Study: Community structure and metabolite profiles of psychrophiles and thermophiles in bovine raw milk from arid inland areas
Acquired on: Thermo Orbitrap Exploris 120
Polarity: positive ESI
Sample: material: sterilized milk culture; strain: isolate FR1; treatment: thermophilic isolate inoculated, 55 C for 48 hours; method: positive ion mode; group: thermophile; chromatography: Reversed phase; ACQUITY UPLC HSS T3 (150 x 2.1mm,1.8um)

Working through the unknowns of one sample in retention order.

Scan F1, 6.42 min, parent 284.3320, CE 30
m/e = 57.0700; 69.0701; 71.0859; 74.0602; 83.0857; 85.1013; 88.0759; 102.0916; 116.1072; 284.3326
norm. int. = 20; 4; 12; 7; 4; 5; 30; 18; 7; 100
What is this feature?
Tentative composition C19H42N+. The spectrum may be mixed.

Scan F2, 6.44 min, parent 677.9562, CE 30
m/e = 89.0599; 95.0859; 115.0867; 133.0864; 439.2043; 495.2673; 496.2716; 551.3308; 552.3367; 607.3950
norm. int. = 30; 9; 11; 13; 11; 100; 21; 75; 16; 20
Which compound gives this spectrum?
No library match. No confident formula. Small ions: 133.0864 C6H13O3+, 115.0867 C5H11N2O+, 95.0859 C7H11+, 89.0599 C4H9O2+. Often a marker: 89.0599 (polyethylene glycol unit); isomers are possible.

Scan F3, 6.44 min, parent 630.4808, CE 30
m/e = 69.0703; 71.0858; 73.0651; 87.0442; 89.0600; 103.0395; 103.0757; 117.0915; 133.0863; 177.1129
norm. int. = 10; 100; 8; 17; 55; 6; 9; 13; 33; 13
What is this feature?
[M+NH4]+ of C31H64O11; a weak lead is CCCCCCCCCCCOCCOCCOCCOCCOCCOCCOCCOCCOCCOCCO or something close to it. Likely class: Organooxygen compounds.
Structure candidates for C31H64O11 [M+NH4]+, most likely first: CCCCCCCCCCCOCCOCCOCCOCCOCCOCCOCCOCCOCCOCCO 56%; not listed 44%
Fragment ions: 177.1129 C8H17O4+; 133.0863 C6H13O3+; 117.0915 C6H13O2+; 103.0757 C5H11O2+; 103.0395 C4H7O3+; 89.0600 C4H9O2+; 87.0442 C4H7O2+; 73.0651 C4H9O+; 71.0858 C5H11+; 69.0703 C5H9+

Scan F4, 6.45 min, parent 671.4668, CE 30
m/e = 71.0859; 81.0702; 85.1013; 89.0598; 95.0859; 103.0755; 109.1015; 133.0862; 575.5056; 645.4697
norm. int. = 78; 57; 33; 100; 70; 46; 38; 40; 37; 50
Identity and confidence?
Likely the lipid PA 34:3 (C37H67O8P, [M+H]+). This scan alone may not settle the call.
Fragment ions: 575.5056 C37H67O4+ (loss of HO4P); 109.1015 C8H13+; 103.0755 C5H11O2+; 95.0859 C7H11+; 85.1013 C6H13+; 81.0702 C6H9+; 71.0859 C5H11+

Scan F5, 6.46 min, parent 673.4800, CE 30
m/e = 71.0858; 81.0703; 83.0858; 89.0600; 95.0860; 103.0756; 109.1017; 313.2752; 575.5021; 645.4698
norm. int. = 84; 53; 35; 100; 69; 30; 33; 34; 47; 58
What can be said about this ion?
Ion C37H70O8P+, likely [M+H]+ of C37H69O8P; structure open. Likely class: Glycerophospholipids. This scan alone may not settle the call.
Fragment ions: 313.2752 C19H37O3+; 109.1017 C8H13+; 103.0756 C5H11O2+; 95.0860 C7H11+; 83.0858 C6H11+; 81.0703 C6H9+; 71.0858 C5H11+

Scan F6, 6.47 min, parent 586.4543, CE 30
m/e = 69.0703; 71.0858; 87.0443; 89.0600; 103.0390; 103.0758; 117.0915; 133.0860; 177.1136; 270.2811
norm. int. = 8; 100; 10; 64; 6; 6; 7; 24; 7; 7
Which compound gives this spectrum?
[M+NH4]+ of C29H60O10; a weak lead is CCCCCCCCCCCOCCOCCOCCOCCOCCOCCOCCOCCOCCO or something close to it.
Structure candidates for C29H60O10 [M+NH4]+, most likely first: CCCCCCCCCCCOCCOCCOCCOCCOCCOCCOCCOCCOCCO 17%; not listed 83%
Fragment ions: 177.1136 C8H17O4+; 133.0860 C6H13O3+; 117.0915 C6H13O2+; 103.0758 C5H11O2+; 103.0390 C4H7O3+; 89.0600 C4H9O2+; 87.0443 C4H7O2+; 71.0858 C5H11+; 69.0703 C5H9+

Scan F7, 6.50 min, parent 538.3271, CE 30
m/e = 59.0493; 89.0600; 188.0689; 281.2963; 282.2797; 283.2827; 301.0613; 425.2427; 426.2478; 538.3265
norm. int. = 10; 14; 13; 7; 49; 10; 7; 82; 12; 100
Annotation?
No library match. No confident formula. Small ions: 89.0600 C4H9O2+, 59.0493 C3H7O+. Often a marker: 89.0600 (polyethylene glycol unit); isomers are possible. The spectrum may be mixed.

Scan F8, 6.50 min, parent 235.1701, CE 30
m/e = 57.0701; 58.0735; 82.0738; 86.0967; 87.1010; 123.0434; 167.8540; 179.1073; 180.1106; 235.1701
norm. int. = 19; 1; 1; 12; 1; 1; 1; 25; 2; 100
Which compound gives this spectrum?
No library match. No confident formula. Losses from the precursor: C4H8 to 179.1073. Small ions: 86.0967 C5H12N+, 57.0701 C4H9+. Often a marker: 86.0967 (leucine or isoleucine immonium); isomers are possible.

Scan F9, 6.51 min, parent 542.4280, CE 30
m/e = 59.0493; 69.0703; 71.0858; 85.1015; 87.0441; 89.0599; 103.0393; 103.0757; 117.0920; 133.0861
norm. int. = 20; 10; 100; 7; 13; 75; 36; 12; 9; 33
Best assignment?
[M+NH4]+ of C27H56O9; a weak lead is CCCCCCCCCCOCC(C)OCCOCCOCCOCCOCCOCCOCCO or something close to it.
Structure candidates for C27H56O9 [M+NH4]+, most likely first: CCCCCCCCCCOCC(C)OCCOCCOCCOCCOCCOCCOCCO 39%; CCCCCCCCCCOCCCOCCOCCOCCOCCOCCOCCOCCO (in silico) 4%; CCCCCCCCCCCOCCOCCOCCOCCOCCOCCOCCOCCO 3%; not listed 54%
Fragment ions: 133.0861 C6H13O3+; 117.0920 C6H13O2+; 103.0757 C5H11O2+; 103.0393 C4H7O3+; 89.0599 C4H9O2+; 87.0441 C4H7O2+; 85.1015 C6H13+; 71.0858 C5H11+; 69.0703 C5H9+; 59.0493 C3H7O+

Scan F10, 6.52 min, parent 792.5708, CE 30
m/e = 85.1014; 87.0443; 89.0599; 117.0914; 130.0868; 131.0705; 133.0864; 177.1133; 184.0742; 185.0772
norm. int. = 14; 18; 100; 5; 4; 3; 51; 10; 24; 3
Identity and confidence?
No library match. No confident formula. Small ions: 133.0864 C6H13O3+, 117.0914 C6H13O2+, 89.0599 C4H9O2+, 87.0443 C4H7O2+, 85.1014 C6H13+. Often a marker: 133.0864 (polyethylene glycol unit), 89.0599 (polyethylene glycol unit); isomers are possible.

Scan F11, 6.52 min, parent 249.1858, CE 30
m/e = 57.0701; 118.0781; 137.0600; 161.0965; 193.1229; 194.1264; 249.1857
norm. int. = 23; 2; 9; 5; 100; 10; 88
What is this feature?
Likely 3',5'-Bis(tert-butyl)-4'-hydroxyacetophenone, CC(=O)c1cc(C(C)(C)C)c(O)c(C(C)(C)C)c1 (C16H24O2, [M+H]+).
Structure candidates for C16H24O2 [M+H]+, most likely first: 3',5'-Bis(tert-butyl)-4'-hydroxyacetophenone, CC(=O)c1cc(C(C)(C)C)c(O)c(C(C)(C)C)c1 76%; 1-(3,5-ditert-butyl-2-hydroxyphenyl)ethanone, CC(=O)c1cc(C(C)(C)C)cc(C(C)(C)C)c1O 3%; 7-tert-butyl-2,2,8-trimethyl-3,4-dihydrochromen-6-ol, Cc1c2c(cc(O)c1C(C)(C)C)CCC(C)(C)O2 3%; not listed 18%
Fragment ions: 249.1857 C16H25O2+ (precursor); 193.1229 C12H17O2+ (*c1cc(C(C)=O)cc(C(C)(C)C)c1O); 161.0965 C11H13O+ (loss of C5H12O); 137.0600 C8H9O2+; 57.0701 C4H9+ (*C(C)(C)C)

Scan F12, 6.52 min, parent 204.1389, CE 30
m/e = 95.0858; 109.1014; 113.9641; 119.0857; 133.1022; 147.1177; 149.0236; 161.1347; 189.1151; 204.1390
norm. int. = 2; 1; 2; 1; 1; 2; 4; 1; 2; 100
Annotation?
Tentative composition C13H18NO+.
Fragment ions: 204.1390 C13H18NO+ (precursor); 189.1151 C12H15NO+•; 147.1177 C11H15+ (loss of C2H3NO); 133.1022 C10H13+ (loss of C3H5NO); 119.0857 C9H11+ (loss of C4H7NO); 109.1014 C8H13+ (loss of C5H5NO); 95.0858 C7H11+

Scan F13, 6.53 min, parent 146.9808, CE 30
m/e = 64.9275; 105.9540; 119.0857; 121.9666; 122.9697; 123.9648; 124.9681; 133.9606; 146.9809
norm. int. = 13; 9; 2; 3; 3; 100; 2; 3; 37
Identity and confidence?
Likely inorganic or metal-containing ion.

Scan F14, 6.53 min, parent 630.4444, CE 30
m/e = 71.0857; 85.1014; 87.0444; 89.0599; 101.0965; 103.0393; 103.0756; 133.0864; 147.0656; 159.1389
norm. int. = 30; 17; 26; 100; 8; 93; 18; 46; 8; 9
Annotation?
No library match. No confident formula. Small ions: 159.1389 C9H19O2+, 147.0656 C6H11O4+, 133.0864 C6H13O3+, 103.0756 C5H11O2+, 103.0393 C4H7O3+, 101.0965 C6H13O+, 89.0599 C4H9O2+, 87.0444 C4H7O2+, 85.1014 C6H13+, 71.0857 C5H11+. Often a marker: 133.0864 (polyethylene glycol unit), 89.0599 (polyethylene glycol unit); isomers are possible.

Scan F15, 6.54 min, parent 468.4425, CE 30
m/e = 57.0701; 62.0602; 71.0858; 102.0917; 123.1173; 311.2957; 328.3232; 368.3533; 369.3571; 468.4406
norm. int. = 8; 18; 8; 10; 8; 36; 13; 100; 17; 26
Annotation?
[M+H]+ of C29H57NO3; a weak lead is CCCCCCCCCCCCCCCCCC(=O)OCCN1C(C)(C)CC(O)CC1(C)C or something close to it. Likely class: Fatty Acyls.
Structure candidates for C29H57NO3 [M+H]+, most likely first: CCCCCCCCCCCCCCCCCC(=O)OCCN1C(C)(C)CC(O)CC1(C)C 69%; not listed 31%
Fragment ions: 468.4406 C29H58NO3+ (precursor); 368.3533 C23H46NO2+; 311.2957 C20H39O2+; 123.1173 C9H15+; 102.0917 C5H12NO+; 71.0858 C5H11+; 62.0602 C2H8NO+; 57.0701 C4H9+
